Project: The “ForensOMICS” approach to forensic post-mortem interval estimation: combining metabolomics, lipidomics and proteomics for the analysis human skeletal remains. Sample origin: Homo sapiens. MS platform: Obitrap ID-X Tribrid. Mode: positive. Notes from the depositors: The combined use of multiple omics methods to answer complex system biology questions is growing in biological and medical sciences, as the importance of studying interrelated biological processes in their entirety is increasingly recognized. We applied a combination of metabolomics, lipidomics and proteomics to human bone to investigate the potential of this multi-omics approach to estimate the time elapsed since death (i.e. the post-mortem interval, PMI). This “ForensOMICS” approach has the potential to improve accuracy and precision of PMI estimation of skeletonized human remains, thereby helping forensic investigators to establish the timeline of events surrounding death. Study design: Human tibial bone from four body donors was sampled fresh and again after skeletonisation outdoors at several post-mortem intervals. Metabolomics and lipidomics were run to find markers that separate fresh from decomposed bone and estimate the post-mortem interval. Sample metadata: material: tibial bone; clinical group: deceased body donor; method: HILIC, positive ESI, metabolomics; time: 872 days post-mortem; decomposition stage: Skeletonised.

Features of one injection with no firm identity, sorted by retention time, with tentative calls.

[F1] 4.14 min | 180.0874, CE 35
strong (>30%): 124.0500 [C5H6N3O+ loss of C2H4N2] 180.0872 [C7H10N5O+ precursor]
medium (5-30%): 60.0544 67.0289 [C3H3N2+ loss of C4H7N3O] 133.8562
Interpretation: Ion C7H10N5O+, likely [M+H]+ of C7H9N5O; structure open.
Chance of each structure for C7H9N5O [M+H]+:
  37% 2-imino-1,3-dimethyl-7H-purin-6-one, Cn1c(=O)c2[nH]cnc2n(C)c1=N
  4% 2-azido-4-ethoxy-6-methylpyrimidine, CCOc1cc(C)nc(N=[N+]=[N-])n1
  3% 2-amino-1,7-dimethylpurin-6-one, Cn1c(N)nc2ncn(C)c2c1=O
  56% not listed

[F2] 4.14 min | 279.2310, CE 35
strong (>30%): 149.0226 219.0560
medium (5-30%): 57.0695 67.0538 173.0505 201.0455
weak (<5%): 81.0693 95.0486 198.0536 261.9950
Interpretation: The ion is C18H31O2+. This scan alone may not settle the call. The spectrum may be mixed.

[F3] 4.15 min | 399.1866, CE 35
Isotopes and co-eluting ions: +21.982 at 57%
strong (>30%): 116.0700 [C5H10NO2+] 128.0700 [C6H10NO2+] 173.0913 [C7H13N2O3+] 227.1017 [C10H15N2O4+ loss of C7H12N2O3]
medium (5-30%): 81.9748 156.0651 [C7H10NO3+] 166.1580 [C11H20N+] 201.8106 230.0776 [C10H14O6+•] 284.1237 [C14H20O6+•] 295.2119 308.8674 311.0387 371.4047 386.3627
Interpretation: Ion C17H27N4O7+, likely [M+H]+ of C17H26N4O7; structure open. Likely class: Polypeptides.

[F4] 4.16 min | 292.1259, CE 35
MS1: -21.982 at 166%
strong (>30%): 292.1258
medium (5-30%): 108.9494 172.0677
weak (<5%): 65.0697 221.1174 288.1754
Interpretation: Tentative composition C12H19N3NaO4+. This scan alone may not settle the call.

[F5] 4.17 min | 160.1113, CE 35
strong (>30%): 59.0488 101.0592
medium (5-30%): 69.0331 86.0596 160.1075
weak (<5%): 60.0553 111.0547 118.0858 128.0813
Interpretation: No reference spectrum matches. No confident formula. The spectrum may be mixed.

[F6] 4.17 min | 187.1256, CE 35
strong (>30%): 55.0540 [C4H7+ loss of C5H12N2S] 88.0211 [C3H6NS+ loss of C6H13N] 118.9670 119.9747
medium (5-30%): 70.0648 [C4H8N+ loss of C5H11NS] 83.0850 [C6H11+ loss of C3H8N2S] 89.1257 95.9522 106.0313 121.1176
Interpretation: [M+H]+ of C9H18N2S; best candidate, uncertain: 3-cyclohexyl-1,1-dimethylthiourea, CN(C)C(=S)NC1CCCCC1. This scan alone may not settle the call. The spectrum may be mixed.
Chance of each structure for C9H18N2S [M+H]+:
  69% 3-cyclohexyl-1,1-dimethylthiourea, CN(C)C(=S)NC1CCCCC1
  31% not listed

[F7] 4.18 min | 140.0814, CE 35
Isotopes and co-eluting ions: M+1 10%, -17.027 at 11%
strong (>30%): 70.0647 [C4H8N+ loss of C2H2N2O]
medium (5-30%): 112.0864 [C5H10N3+ loss of CO] 140.0812 [C6H10N3O+ precursor]
weak (<5%): 58.0648 116.9714
Interpretation: Ion C6H10N3O+, likely [M+H]+ of C6H9N3O; structure open.

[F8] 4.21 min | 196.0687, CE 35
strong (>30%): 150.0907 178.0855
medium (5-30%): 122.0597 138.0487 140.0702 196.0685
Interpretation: The ion is C6H11N3NaO3+. This ion alone may not settle the call. Some main peaks are unassigned, so the spectrum may be mixed.

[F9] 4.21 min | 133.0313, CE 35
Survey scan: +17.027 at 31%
strong (>30%): 69.0331 [C4H5O+ loss of CH4OS]
medium (5-30%): 70.0184 84.9946 88.0212 95.0763
Interpretation: Tentative composition C5H9O2S+.

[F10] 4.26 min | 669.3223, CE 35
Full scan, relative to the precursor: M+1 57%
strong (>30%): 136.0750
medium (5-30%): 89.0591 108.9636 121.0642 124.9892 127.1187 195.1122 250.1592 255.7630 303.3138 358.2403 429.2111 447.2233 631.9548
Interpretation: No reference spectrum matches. No confident formula.

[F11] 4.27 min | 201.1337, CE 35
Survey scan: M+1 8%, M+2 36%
strong (>30%): 59.0600 [C2H7N2+ loss of C6H10N2O2] 143.0809 [C6H11N2O2+ loss of C2H6N2]
medium (5-30%): 70.0647 [C4H8N+ loss of C4H9N3O2] 86.0960 [C5H12N+ loss of C3H5N3O2]
weak (<5%): 72.0804 [C4H10N+ loss of C4H7N3O2]
Interpretation: Ion C8H17N4O2+, likely [M+H]+ of C8H16N4O2; structure open.

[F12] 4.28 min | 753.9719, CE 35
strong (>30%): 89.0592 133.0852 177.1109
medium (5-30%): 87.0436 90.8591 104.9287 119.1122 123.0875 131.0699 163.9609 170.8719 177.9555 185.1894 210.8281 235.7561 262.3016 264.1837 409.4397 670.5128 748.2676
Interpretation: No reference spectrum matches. No confident formula.

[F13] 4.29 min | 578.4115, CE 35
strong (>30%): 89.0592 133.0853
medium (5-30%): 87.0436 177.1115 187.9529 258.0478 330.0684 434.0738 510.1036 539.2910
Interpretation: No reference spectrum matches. No confident formula. The spectrum may be mixed.

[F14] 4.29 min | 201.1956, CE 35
strong (>30%): 59.0600 [C2H7N2+ loss of C9H18O] 86.0960 [C5H12N+ loss of C6H13NO]
medium (5-30%): 70.0647 [C4H8N+ loss of C7H17NO] 71.0852 [C5H11+ loss of C6H14N2O] 72.0804 [C4H10N+ loss of C7H15NO] 143.0809 184.1688 [C11H22NO+ loss of NH3] 201.1953 [C11H25N2O+ precursor]
weak (<5%): 77.1079 98.0089 99.0798 102.0833 103.1229 129.1199
Interpretation: Ion C11H25N2O+, likely [M+H]+ of C11H24N2O; structure open. The spectrum may be mixed.
Chance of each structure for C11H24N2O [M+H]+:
  12% N-(5-aminopentyl)-3-methylpentanamide, CCC(C)CC(=O)NCCCCCN
  3% N-(5-aminopentyl)-2,3-dimethylbutanamide, CC(C)C(C)C(=O)NCCCCCN
  85% not listed

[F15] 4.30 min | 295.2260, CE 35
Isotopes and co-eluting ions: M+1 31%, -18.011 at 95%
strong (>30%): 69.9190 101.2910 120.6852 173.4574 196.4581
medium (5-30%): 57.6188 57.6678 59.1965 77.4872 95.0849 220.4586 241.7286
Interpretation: The ion is C18H31O3+. This scan alone may not settle the call. Some main peaks are unassigned, so the spectrum may be mixed.

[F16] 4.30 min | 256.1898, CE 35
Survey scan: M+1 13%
strong (>30%): 196.1689 [C12H22NO+ loss of C2H4O2] 256.1899 [C14H26NO3+ precursor]
medium (5-30%): 77.0294 88.1174 148.9332 239.1480
Interpretation: Tentative composition C14H26NO3+.

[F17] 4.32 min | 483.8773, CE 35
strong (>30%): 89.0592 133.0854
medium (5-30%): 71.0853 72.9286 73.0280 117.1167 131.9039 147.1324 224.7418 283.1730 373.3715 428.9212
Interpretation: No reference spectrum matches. No confident formula. The spectrum may be mixed.

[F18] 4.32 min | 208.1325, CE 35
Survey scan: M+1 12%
strong (>30%): 94.0646 [C6H8N+ loss of C6H10O2] 208.1324 [C12H18NO2+ precursor]
medium (5-30%): 56.0107 69.0696 [C5H9+ loss of C7H9NO2] 73.0280 [C3H5O2+ loss of C9H13N] 73.0646 [C4H9O+ loss of C8H9NO] 100.0852 140.9997 156.0066
Interpretation: Ion C12H18NO2+, likely [M]+ of C12H18NO2; structure open.

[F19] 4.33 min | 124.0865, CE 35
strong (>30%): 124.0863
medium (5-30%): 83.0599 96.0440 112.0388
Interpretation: The ion is C6H10N3+. This scan alone may not settle the call. The spectrum may be mixed.
